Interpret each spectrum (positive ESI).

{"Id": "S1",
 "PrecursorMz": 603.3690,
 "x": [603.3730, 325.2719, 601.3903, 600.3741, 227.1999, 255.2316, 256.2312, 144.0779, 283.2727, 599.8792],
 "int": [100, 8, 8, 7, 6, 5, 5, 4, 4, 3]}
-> Tentative composition C29H56NaO11+. This ion alone may not settle the call. Retention 6.7 min.

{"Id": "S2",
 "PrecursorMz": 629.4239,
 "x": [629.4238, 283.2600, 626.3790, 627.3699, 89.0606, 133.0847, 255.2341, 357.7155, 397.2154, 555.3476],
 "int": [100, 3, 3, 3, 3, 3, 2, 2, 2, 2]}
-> Tentative composition C34H61O10+. A better scan would help confirm this. Retention 6.7 min.

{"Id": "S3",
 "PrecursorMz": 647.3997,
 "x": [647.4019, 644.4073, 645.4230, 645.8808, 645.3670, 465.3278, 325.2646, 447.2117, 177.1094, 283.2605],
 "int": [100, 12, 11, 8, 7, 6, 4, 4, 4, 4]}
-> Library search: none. No confident formula. Retention 6.7 min.

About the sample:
Organism or sample type: Homo sapiens
Instrument: maXis impact HD
Material: stool (fecal swab)
Method: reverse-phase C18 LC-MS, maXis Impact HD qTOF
Extract: 90% ethanol-water
Study: American Gut Phase 1 - Metabolomics
